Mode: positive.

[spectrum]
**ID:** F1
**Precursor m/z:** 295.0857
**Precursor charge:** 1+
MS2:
70.0659,4 C4H8N+ / 81.0453,5 C4H5N2+ / 84.0814,28 C5H10N+ / 86.0968,5 / 114.0662,5 C4H8N3O+ / 114.1029,5 /
120.0810,100 C8H10N+ / 122.0713,16 C6H8N3+ / 123.0793,60 C6H9N3+• / 129.1022,6 / 130.0863,4 C6H12NO2+ / 137.0946,7 /
147.1127,4 / 148.0604,11 / 164.0816,6 C8H10N3O+ / 295.0861,67 C12H15N4O3S+ (precursor)
Ion formula probably C12H15N4O3S+. Estimated probability 0.72. Elutes at 30 s.
Ranked candidates for C12H14N4O3S [M+H]+: 0.13 Cc1ncc(Cn2c(C)c(CC(=O)O)sc2=O)c(N)n1 (in silico); 0.87 not listed

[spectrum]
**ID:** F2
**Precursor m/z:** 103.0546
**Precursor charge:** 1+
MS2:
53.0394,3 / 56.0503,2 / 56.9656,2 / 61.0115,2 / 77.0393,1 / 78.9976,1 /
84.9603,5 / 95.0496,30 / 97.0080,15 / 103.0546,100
Composition C8H7+; not identified further. This ion alone may not settle the call. Elutes at 30 s.

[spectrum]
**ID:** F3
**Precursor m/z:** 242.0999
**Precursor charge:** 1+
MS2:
56.0503,1 C3H6N+ / 56.9656,1 / 70.0659,1 C4H8N+ / 83.0610,22 / 84.0449,4 C4H6NO+ / 84.0814,3 C5H10N+ /
86.0969,8 C5H12N+ / 100.0762,2 C5H10NO+ / 101.0601,1 C5H9O2+ / 110.0716,1 / 112.0370,9 C3H7NNaO2+ / 114.1030,2 /
123.0921,1 / 128.0822,1 / 129.0660,1 / 129.1026,2 / 132.1020,3 C6H14NO2+ / 142.0502,1 C6H8NO3+ /
142.0975,2 / 153.0523,9 C6H10NaO3+ (C3H7NO2 lost) / 155.1178,2 / 171.0621,1 C6H12NaO4+ (C3H5NO lost) / 173.0119,1 / 182.0818,2 C9H12NO3+ (H5NaO2 lost) /
183.1132,1 / 183.1858,1 / 196.1444,6 / 197.1282,2 / 205.0976,1 / 217.0381,1 /
224.0893,10 C9H15NNaO4+ (H2O lost) / 225.1580,2 / 242.0998,100 C9H17NNaO5+ (precursor)
[M+Na]+ of C9H17NO5, probably pantothenic acid, CC(C)(CO)C(O)C(=O)NCCC(=O)O. Likely class: Organooxygen compounds. Estimated probability 0.85. Elutes at 32 s.
Ranked candidates for C9H17NO5 [M+Na]+: 0.85 pantothenic acid, CC(C)(CO)C(O)C(=O)NCCC(=O)O; 0.15 not listed

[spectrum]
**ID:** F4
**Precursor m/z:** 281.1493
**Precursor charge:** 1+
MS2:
55.0550,29 C4H7+ / 59.0500,4 C3H7O+ / 70.0657,6 C4H8N+ / 72.0814,80 C4H10N+ / 83.0498,16 C5H7O+ / 84.0812,7 C5H10N+ /
86.0969,5 C5H12N+ / 101.0602,51 C5H9O2+ / 120.0810,17 C8H10N+ / 129.1026,4 C6H13N2O+ / 131.0583,4 / 132.0803,3 C9H10N+ /
135.0917,18 C8H11N2+ / 136.0755,12 C8H10NO+ / 163.0866,32 C9H11N2O+ / 163.1233,11 C10H15N2+ / 165.0549,9 C9H9O3+ / 174.0880,3 /
181.0971,36 C9H13N2O2+ / 182.0821,14 C9H12NO3+ (C5H9NO lost) / 205.1452,10 C13H19NO+• / 222.1704,6 / 234.1124,9 C13H16NO3+ (CH5NO lost) / 235.1157,5 /
239.1971,10 / 262.1075,9 / 263.1110,3 / 264.1926,4 / 281.1495,100 C14H21N2O4+ (precursor)
Composition C14H21N2O4+; not identified further. Likely class: Carboxylic acids and derivatives. A better scan would help confirm this. Estimated probability 0.96. Elutes at 32 s.
Ranked candidates: 0.30 C[N+](C)(C)CC(=O)NC(Cc1ccc(O)cc1)C(=O)O as [M]+; 0.08 Val-Tyr, CC(C)C(N)C(=O)NC(Cc1ccc(O)cc1)C(=O)O as [M+H]+; 0.62 not listed

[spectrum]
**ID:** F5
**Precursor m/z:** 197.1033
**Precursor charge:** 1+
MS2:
60.0564,20 / 61.0781,2 / 70.0657,2 C4H8N+ / 84.0450,13 C4H6NO+ / 84.0813,5 C5H10N+ / 86.0970,9 C5H12N+ /
94.0656,30 C6H8N+ / 111.0920,6 C6H11N2+ (C2H2N2O2 lost) / 120.0447,19 C7H6NO+ (CH7N3O lost) / 136.0756,6 / 136.0870,10 C7H10N3+ (CH3NO2 lost) / 137.0602,5 /
137.0711,22 C7H9N2O+ (CH4N2O lost) / 137.1075,5 / 138.0549,34 C7H8NO2+ (CH5N3 lost) / 138.0918,3 / 153.1134,13 C7H13N4+ (CO2 lost) / 155.0819,4 C7H11N2O2+ (CH2N2 lost) /
162.0660,4 C8H8N3O+ (H2O + NH3 lost) / 197.1034,100 C8H13N4O2+ (precursor)
Ion formula probably C8H13N4O2+. Estimated probability 0.75. Elutes at 34 s.

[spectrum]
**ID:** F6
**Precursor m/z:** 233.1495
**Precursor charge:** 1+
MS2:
56.0503,9 C3H6N+ / 74.0607,100 C3H8NO+ / 86.0969,30 C5H12N+ / 132.1020,31 C6H14NO2+ / 187.1442,23 C9H19N2O2+ (CH2O2 lost) / 233.1501,12 C10H21N2O4+ (precursor)
C10H21N2O4+; most likely C10H20N2O4 as [M+H]+. No structure assigned. Likely class: Carboxylic acids and derivatives. Estimated probability 0.99. Elutes at 33 s.
Ranked candidates for C10H20N2O4 [M+H]+: 0.30 Threonylleucine, CC(C)CC(NC(=O)C(N)C(C)O)C(=O)O; 0.10 Thr-Ile, CCC(C)C(NC(=O)C(N)C(C)O)C(=O)O; 0.60 not listed

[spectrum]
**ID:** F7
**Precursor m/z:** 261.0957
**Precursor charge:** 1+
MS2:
56.9656,5 / 70.0658,11 C4H8N+ / 83.0221,12 / 83.0611,26 C4H7N2+ / 84.0451,24 C4H6NO+ / 84.0813,74 C5H10N+ /
85.0847,7 / 86.0970,100 C5H12N+ / 87.1005,6 / 96.0446,6 C5H6NO+ / 102.0555,6 C4H8NO2+ / 120.0812,8 C8H10N+ /
129.0661,10 C5H9N2O2+ / 129.1025,42 C6H13N2O+ / 130.0500,12 C5H8NO3+ / 130.0866,32 C6H12NO2+ / 132.1020,19 / 139.0367,6 C5H8NaO3+ /
147.1123,32 / 148.0610,8 / 148.1158,7 / 151.1234,26 / 173.0116,14 / 173.1043,8 /
191.0222,8 / 196.1452,9 / 197.1284,27 / 201.0630,33 C9H10N2NaO2+ (CH4N2O lost) / 217.0380,5 / 235.0487,5 /
242.1502,39 / 243.0535,6 / 243.1333,11 / 244.1000,6 / 250.9221,5 / 261.0955,83 C10H14N4NaO3+ (precursor)
Ion formula probably C10H14N4NaO3+. This ion alone may not settle the call. Estimated probability 0.60. Elutes at 32 s.

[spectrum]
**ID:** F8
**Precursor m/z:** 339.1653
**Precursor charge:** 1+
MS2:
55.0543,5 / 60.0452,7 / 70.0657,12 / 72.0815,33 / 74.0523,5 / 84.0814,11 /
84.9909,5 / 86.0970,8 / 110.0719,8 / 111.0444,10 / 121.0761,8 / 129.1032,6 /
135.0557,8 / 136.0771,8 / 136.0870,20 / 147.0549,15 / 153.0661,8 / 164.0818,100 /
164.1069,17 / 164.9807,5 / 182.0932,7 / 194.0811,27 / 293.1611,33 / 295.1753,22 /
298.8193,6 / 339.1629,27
Formula candidates: C15H23N4O5+ (93% of fragment height). Neutral losses: CO2 to 295.1753, CH2O2 to 293.1611, C8H13NO5 to 136.0870. Small ions: 153.0661 C7H9N2O2+, 136.0870 C7H10N3+, 121.0761 C7H9N2+, 111.0444 C6H7O2+, 86.0970 C5H12N+, 84.0814 C5H10N+, 72.0815 C4H10N+, 70.0657 C4H8N+, 60.0452 C2H6NO+. Elutes at 31 s.

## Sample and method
Sample origin: Rattus norvegicus
Instrument: Q Exactive
Method: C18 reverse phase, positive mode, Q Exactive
Time: time point 3
Sleep: sleep deprivation
Strain: Sprague Dawley
Treatment: control diet
Material: feces
Latitude and longitude as deposited: 42.06 N, 87.67 W
Extract: methanol-water methanol-water (1:1)
Dataset: ONR Primary - Stool and Plasma
